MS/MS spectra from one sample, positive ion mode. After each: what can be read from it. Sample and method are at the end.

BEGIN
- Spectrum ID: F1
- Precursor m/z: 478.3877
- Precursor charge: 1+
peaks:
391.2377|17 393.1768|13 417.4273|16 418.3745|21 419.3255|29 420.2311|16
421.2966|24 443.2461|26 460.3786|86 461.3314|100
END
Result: Best ion formula, uncertain: C29H52NO4+. Retention time: 1706 s.

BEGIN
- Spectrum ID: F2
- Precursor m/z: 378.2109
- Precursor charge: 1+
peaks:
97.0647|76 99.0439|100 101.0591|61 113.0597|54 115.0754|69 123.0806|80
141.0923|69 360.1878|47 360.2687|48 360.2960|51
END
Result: Best ion formula, uncertain: C17H32NO8+. A better scan would help confirm this. Retention time: 1541 s.
Assigned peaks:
123.0806 C8H11O+
115.0754 C6H11O2+
113.0597 C6H9O2+
101.0591 C5H9O2+
99.0439 C5H7O2+
97.0647 C6H9O+

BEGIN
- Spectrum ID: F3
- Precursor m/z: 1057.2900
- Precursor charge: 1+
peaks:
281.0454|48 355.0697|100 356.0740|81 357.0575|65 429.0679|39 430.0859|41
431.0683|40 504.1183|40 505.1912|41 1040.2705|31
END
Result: Likely siloxane background ion. A better scan would help confirm this. Retention time: 1506 s.

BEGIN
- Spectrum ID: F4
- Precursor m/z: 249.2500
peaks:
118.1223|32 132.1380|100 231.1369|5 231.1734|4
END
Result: No confident formula. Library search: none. Retention time: 1529 s.

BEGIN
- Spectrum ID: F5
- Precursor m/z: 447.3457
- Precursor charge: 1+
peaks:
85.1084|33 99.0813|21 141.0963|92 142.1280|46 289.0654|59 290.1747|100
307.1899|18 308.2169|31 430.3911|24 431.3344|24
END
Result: Best ion formula, uncertain: C28H47O4+. Much of the strong signal is not assigned to this ion. Retention time: 1705 s.

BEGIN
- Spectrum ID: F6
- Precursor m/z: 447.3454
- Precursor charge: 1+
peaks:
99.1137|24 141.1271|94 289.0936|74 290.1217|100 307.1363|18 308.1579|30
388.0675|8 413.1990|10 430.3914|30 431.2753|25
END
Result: Best ion formula, uncertain: C28H47O4+. Much of the strong signal is not assigned to this ion. Retention time: 1518 s.

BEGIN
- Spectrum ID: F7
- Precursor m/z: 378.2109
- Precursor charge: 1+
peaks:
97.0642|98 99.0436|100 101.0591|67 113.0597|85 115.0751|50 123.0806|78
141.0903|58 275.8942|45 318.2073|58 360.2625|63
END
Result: Best ion formula, uncertain: C17H32NO8+. The call may need more than this one scan. Retention time: 1582 s.
Assigned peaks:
141.0903 C8H13O2+
123.0806 C8H11O+
115.0751 C6H11O2+
113.0597 C6H9O2+
101.0591 C5H9O2+
99.0436 C5H7O2+
97.0642 C6H9O+

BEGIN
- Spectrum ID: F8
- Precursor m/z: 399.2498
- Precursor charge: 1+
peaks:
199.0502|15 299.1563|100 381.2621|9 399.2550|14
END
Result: Best ion formula, uncertain: C18H40O7P+. Much of the strong signal is not assigned to this ion. Retention time: 1617 s.

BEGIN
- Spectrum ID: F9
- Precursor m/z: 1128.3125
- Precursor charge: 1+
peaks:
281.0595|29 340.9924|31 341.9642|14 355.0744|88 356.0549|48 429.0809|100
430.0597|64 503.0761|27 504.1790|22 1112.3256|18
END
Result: Likely siloxane background ion. A better scan would help confirm this. Retention time: 1532 s.

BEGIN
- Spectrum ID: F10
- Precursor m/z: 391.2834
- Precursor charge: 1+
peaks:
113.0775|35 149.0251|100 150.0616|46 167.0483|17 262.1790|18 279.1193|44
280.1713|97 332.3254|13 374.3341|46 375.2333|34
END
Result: Best ion formula, uncertain: C24H39O4+. Much of the strong signal is not assigned to this ion. Retention time: 1627 s.

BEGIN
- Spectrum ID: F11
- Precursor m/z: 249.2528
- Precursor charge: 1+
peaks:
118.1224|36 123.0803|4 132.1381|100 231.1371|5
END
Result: Low-mass fragments fit 132.1381 C7H18NO+, 118.1224 C6H16NO+. No confident formula. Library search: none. Retention time: 1565 s.

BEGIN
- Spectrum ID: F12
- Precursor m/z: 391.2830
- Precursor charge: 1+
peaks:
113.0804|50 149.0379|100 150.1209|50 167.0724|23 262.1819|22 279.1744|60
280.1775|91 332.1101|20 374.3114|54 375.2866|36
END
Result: Best ion formula, uncertain: C24H39O4+. A better scan would help confirm this. Retention time: 1585 s.

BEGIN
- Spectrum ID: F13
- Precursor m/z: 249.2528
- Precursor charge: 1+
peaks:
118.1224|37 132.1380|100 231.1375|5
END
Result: Low-mass fragments fit 132.1380 C7H18NO+, 118.1224 C6H16NO+. No confident formula. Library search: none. Retention time: 1611 s.

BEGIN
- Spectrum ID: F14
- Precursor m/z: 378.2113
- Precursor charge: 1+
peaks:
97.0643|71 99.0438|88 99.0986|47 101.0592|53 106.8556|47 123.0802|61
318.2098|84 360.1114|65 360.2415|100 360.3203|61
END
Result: Best ion formula, uncertain: C17H32NO8+. The call may need more than this one scan. Retention time: 1631 s.

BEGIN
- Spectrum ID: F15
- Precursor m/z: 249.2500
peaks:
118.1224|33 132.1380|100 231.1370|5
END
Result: No confident formula. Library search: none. Retention time: 1516 s.

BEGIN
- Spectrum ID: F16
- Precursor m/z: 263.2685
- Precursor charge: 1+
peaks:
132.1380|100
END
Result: Best ion formula, uncertain: C14H35N2O2+. Retention time: 1545 s.
Assigned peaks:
132.1380 C7H18NO+ (C7H17NO lost)

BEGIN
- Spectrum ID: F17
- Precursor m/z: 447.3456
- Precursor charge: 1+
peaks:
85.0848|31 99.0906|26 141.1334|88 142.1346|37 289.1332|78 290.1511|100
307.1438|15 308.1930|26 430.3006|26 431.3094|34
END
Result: Best ion formula, uncertain: C28H47O4+. A better scan would help confirm this. Much of the strong signal is not assigned to this ion. Retention time: 1732 s.

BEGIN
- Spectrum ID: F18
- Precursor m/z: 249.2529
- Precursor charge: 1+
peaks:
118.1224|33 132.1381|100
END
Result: Low-mass fragments fit 132.1381 C7H18NO+, 118.1224 C6H16NO+. No confident formula. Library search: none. Retention time: 1712 s.

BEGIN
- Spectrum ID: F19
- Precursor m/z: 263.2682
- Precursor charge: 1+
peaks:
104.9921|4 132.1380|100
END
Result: Best ion formula, uncertain: C14H35N2O2+. Retention time: 1495 s.
Assigned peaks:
132.1380 C7H18NO+ (C7H17NO lost)

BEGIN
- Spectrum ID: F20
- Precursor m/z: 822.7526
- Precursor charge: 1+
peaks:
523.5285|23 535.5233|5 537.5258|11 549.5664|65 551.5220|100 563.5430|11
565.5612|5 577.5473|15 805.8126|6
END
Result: Best ion formula, uncertain: C51H100NO6+. A better scan would help confirm this. Retention time: 1669 s.

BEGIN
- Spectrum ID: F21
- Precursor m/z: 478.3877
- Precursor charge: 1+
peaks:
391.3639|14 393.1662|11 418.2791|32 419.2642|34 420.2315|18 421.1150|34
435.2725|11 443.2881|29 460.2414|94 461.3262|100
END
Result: Best ion formula, uncertain: C29H52NO4+. A better scan would help confirm this. Retention time: 1715 s.

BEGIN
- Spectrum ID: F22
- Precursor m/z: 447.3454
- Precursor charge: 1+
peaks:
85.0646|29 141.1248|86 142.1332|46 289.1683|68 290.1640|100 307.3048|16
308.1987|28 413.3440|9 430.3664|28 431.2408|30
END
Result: Best ion formula, uncertain: C28H47O4+. A better scan would help confirm this. Much of the strong signal is not assigned to this ion. Retention time: 1527 s.

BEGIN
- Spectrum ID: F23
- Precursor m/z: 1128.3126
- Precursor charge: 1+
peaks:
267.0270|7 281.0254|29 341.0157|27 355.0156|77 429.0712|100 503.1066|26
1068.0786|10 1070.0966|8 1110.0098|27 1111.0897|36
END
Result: Likely siloxane background ion. A better scan would help confirm this. Retention time: 1543 s.

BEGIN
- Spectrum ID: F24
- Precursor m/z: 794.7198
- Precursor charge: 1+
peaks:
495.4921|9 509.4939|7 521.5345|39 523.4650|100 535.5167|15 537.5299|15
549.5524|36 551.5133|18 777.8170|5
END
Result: Ion formula C49H96NO6+; adduct and structure open. Retention time: 1641 s.

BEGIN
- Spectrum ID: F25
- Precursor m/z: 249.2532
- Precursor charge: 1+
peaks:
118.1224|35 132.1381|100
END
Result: Low-mass fragments fit 132.1381 C7H18NO+, 118.1224 C6H16NO+. No confident formula. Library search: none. Retention time: 1692 s.

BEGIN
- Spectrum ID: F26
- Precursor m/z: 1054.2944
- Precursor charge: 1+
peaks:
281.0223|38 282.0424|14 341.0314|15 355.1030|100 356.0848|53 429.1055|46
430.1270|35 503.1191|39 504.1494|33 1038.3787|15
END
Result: Likely siloxane background ion. A better scan would help confirm this. Retention time: 1506 s.

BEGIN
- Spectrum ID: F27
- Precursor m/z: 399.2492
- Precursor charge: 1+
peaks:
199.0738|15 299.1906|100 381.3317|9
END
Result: Ion formula C18H40O7P+; adduct and structure open. A better scan would help confirm this. Much of the strong signal is not assigned to this ion. Retention time: 1717 s.

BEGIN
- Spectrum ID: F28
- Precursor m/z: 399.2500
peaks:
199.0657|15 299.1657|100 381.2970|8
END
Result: Ion formula C18H40O7P+; adduct and structure open. A better scan would help confirm this. Much of the strong signal is not assigned to this ion. Retention time: 1603 s.

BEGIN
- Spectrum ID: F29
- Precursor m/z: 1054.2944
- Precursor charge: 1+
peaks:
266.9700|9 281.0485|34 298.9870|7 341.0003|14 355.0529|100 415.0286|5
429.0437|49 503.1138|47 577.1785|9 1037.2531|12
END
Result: Likely siloxane background ion. A better scan would help confirm this. Retention time: 1506 s.

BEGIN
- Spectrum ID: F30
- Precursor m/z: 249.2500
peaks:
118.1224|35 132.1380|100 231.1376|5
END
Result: No confident formula. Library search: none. Retention time: 1600 s.

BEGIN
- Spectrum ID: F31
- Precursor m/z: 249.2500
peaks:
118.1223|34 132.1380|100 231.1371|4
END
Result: No confident formula. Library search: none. Retention time: 1629 s.

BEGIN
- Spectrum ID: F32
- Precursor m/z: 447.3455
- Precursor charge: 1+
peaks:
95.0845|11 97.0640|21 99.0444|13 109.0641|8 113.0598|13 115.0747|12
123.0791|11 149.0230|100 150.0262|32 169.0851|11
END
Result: C28H47O4+; most likely C28H46O4 as [M+H]+. No structure assigned. Class: Benzene and substituted derivatives. Retention time: 1540 s.
Assigned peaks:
169.0851 C9H13O3+
149.0230 C8H5O3+
115.0747 C6H11O2+
113.0598 C6H9O2+
109.0641 C7H9O+
99.0444 C5H7O2+
97.0640 C6H9O+
95.0845 C7H11+

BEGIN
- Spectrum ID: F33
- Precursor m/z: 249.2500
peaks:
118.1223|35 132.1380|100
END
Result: No confident formula. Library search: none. Retention time: 1642 s.

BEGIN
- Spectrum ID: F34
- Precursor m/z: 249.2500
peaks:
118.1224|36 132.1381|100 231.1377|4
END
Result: No confident formula. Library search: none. Retention time: 1583 s.

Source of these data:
Instrument: LTQ Velos ETD
Run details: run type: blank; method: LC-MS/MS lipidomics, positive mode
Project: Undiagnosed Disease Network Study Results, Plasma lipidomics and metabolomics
